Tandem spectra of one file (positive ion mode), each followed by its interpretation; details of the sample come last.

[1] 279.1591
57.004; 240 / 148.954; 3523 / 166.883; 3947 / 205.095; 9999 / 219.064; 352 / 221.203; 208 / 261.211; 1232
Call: The ion is C16H23O4+. A better scan would help confirm this. Much of the strong signal is not assigned to this ion. Observed at 34.3 min.

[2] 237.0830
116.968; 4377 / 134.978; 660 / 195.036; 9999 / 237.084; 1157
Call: Likely calcium adduct ion: CaC8H21O3S+. Estimated probability 0.93. Observed at 34.4 min.

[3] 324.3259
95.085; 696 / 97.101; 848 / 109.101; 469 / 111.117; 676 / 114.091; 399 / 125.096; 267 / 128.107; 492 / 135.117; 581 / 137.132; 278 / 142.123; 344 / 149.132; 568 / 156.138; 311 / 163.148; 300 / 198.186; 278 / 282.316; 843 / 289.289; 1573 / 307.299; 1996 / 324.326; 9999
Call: Ion C21H42NO+, likely [M+H]+ of C21H41NO; structure open. Likely class: Fatty Acyls. Estimated probability 0.93. Observed at 34.5 min.
Peak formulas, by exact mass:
95.085 C7H11+
97.101 C7H13+
109.101 C8H13+
111.117 C8H15+
114.091 C6H12NO+
125.096 C8H13O+
128.107 C7H14NO+
135.117 C10H15+
137.132 C10H17+
142.123 C8H16NO+
149.132 C11H17+
156.138 C9H18NO+
163.148 C12H19+
198.186 C12H24NO+
282.316 C19H40N+ loss of C2H2O
289.289 C21H37+ loss of H2O + NH3
307.299 C21H39O+ loss of NH3
324.326 precursor

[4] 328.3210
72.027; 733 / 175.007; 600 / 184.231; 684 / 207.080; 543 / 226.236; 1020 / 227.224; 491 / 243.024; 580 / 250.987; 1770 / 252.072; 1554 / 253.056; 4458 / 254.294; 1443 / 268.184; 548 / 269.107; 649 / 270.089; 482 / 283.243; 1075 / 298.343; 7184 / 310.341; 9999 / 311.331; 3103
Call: Ion formula probably C20H42NO2+. Observed at 33.5 min.

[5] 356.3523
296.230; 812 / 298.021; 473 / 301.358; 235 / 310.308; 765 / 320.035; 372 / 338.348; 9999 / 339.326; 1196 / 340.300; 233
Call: The ion is C22H46NO2+. Much of the strong signal is not assigned to this ion. Observed at 33.7 min.

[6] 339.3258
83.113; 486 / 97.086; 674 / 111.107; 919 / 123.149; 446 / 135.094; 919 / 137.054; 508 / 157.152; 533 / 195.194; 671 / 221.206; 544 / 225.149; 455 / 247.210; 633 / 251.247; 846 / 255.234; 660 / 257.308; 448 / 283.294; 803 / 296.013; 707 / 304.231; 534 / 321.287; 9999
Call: The ion is C22H43O2+. A better scan would help confirm this. Much of the strong signal is not assigned to this ion. Observed at 34.6 min.

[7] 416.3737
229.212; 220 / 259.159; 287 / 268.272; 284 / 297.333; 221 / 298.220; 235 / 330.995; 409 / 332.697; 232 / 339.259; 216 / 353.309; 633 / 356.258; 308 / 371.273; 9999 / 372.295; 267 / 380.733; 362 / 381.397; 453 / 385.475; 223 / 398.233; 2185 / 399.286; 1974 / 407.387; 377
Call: Ion formula probably C24H50NO4+. A better scan would help confirm this. Much of the strong signal is not assigned to this ion. Observed at 34.3 min.

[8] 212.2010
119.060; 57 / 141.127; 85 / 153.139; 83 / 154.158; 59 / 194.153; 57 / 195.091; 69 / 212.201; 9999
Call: Ion formula probably C13H26NO+. Observed at 33.6 min.

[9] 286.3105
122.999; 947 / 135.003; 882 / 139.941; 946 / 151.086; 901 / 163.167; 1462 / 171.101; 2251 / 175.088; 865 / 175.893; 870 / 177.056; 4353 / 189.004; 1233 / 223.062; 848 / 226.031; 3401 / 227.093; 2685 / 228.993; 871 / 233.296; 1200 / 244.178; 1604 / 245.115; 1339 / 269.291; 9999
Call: Ion formula probably C18H40NO+. Much of the strong signal is not assigned to this ion. Observed at 34.3 min.

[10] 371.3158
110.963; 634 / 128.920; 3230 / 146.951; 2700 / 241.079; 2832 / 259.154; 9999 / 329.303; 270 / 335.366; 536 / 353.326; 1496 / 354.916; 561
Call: The ion is C22H43O4+. A better scan would help confirm this. Much of the strong signal is not assigned to this ion. Observed at 34.0 min.

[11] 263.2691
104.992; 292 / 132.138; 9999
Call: Ion formula probably C14H35N2O2+. Estimated probability 0.74. Observed at 33.6 min.
Peak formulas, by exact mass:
132.138 C7H18NO+

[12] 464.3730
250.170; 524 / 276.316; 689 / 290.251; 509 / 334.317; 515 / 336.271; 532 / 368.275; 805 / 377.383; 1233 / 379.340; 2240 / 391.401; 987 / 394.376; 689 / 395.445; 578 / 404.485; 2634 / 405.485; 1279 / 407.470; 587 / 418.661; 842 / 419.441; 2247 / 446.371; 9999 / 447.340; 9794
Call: Ion formula probably C28H50NO4+. Much of the strong signal is not assigned to this ion. Observed at 33.5 min.

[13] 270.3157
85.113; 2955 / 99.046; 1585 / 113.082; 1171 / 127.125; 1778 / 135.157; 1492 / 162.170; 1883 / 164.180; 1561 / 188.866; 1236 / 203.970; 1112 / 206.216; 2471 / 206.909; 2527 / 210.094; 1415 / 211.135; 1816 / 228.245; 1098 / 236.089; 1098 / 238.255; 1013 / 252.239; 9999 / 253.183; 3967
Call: Ion formula probably C18H40N+. Observed at 34.2 min.

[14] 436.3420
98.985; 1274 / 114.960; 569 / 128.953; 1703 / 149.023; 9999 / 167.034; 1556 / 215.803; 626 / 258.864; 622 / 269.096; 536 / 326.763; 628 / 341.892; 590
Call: Ion formula probably C26H46NO4+. Estimated probability 0.90. Observed at 33.9 min.
Peak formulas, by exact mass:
149.023 C8H5O3+
167.034 C8H7O4+
Structure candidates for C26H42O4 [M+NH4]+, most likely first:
0.20 Dinonyl phthalate, CCCCCCCCCOC(=O)c1ccccc1C(=O)OCCCCCCCCC
0.08 2-octadecoxycarbonylbenzoic acid, CCCCCCCCCCCCCCCCCCOC(=O)c1ccccc1C(=O)O
0.05 2-(16-methylheptadecan-7-yloxycarbonyl)benzoic acid, CCCCCCC(CCCCCCCCC(C)C)OC(=O)c1ccccc1C(=O)O
0.05 Octyl decyl phthalate, CCCCCCCCCCOC(=O)c1ccccc1C(=O)OCCCCCCCC
0.03 2-octadecan-5-yloxycarbonylbenzoic acid, CCCCCCCCCCCCCC(CCCC)OC(=O)c1ccccc1C(=O)O
0.59 something else

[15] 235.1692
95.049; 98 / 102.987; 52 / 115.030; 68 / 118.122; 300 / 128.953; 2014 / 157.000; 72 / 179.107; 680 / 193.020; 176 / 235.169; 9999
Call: Losses from the precursor: C4H8 to 179.107. No confident formula. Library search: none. Observed at 33.7 min.

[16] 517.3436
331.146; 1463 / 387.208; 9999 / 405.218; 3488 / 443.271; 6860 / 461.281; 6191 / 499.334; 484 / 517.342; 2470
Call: Losses from the precursor: C4H8 to 461.281. Ranked ion formulas (unconfirmed): C31H50O4P+, score 0.58. The first would be C31H49O4P as [M+H]+. Assuming C31H50O4P+: assigned ions: 499.334 C31H48O3P+, 461.281 C27H42O4P+, 443.271 C27H40O3P+, 405.218 C23H34O4P+, 387.208 C23H32O3P+, 331.146 C19H24O3P+. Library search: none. Observed at 33.5 min.

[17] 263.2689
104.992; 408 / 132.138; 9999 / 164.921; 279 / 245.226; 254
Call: Ion formula probably C14H35N2O2+. Estimated probability 0.74. Observed at 34.7 min.
Peak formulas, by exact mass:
132.138 C7H18NO+

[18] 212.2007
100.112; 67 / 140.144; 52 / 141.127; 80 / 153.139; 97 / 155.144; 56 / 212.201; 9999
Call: Ion formula probably C13H26NO+. Estimated probability 0.83. Observed at 34.7 min.
Peak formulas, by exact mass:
100.112 C6H14N+
140.144 C9H18N+ loss of C4H8O
141.127 C9H17O+ loss of C4H9N
155.144 C10H19O+ loss of C3H7N
212.201 precursor

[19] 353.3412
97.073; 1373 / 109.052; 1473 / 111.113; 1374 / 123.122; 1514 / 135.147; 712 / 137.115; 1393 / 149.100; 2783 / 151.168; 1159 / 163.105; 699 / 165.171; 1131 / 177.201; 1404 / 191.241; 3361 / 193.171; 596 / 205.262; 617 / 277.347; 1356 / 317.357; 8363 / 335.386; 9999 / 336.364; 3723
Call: The ion is C23H45O2+. A better scan would help confirm this. Much of the strong signal is not assigned to this ion. Observed at 33.8 min.

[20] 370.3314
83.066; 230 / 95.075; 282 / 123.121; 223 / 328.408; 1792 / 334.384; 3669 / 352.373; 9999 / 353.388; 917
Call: Ion formula probably C22H44NO3+. Much of the strong signal is not assigned to this ion. Observed at 34.1 min.

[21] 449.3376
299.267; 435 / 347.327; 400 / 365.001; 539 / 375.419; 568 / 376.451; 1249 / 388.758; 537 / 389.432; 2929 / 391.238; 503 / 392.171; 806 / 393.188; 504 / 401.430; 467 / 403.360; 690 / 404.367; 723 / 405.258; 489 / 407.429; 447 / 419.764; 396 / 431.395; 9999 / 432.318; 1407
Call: Ion formula probably C26H45N2O4+. A better scan would help confirm this. Much of the strong signal is not assigned to this ion. Observed at 33.9 min.

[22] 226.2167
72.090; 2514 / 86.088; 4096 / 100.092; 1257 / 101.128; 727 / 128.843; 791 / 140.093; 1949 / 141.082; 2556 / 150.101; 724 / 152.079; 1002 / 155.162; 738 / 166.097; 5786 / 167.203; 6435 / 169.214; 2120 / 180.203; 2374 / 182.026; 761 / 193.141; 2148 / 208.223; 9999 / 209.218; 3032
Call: No confident formula. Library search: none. Observed at 34.2 min.

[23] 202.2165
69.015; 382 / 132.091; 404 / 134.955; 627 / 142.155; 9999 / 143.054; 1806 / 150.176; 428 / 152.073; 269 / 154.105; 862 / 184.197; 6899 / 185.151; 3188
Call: Ion formula probably C12H28NO+. Much of the strong signal is not assigned to this ion. Observed at 34.7 min.

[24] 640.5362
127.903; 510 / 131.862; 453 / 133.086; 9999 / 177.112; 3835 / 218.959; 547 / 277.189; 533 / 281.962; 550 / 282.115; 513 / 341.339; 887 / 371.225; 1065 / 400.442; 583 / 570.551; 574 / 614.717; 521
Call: [M+NH4]+ of C34H70O9; a weak lead is CCCCCCCCCCCCCCCCCCOCCOCCOCCOCCOCCOCCOCCOCCO or something close to it. Estimated probability 0.66. Observed at 34.5 min.
Structure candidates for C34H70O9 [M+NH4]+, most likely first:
0.66 CCCCCCCCCCCCCCCCCCOCCOCCOCCOCCOCCOCCOCCOCCO
0.34 something else

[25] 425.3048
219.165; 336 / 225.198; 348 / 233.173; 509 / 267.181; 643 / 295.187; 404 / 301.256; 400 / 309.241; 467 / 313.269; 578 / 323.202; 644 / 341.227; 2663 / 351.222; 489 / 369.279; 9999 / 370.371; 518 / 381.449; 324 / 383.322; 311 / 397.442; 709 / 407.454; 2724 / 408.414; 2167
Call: Ion formula probably C28H41O3+. Estimated probability 0.59. Observed at 34.0 min.
Peak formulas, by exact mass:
309.241 C19H33O3+
341.227 C26H29+ loss of C2H12O3
369.279 C25H37O2+ loss of C3H4O

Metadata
Source: Homo sapiens
Acquired on: LTQ Orbitrap Velos
Preparation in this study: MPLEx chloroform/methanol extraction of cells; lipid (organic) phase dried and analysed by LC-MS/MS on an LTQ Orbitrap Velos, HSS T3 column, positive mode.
Treatment: mock infection (no virus)
Time: 36 h
Method: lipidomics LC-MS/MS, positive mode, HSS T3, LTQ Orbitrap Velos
Material: primary lung fibroblasts
Study: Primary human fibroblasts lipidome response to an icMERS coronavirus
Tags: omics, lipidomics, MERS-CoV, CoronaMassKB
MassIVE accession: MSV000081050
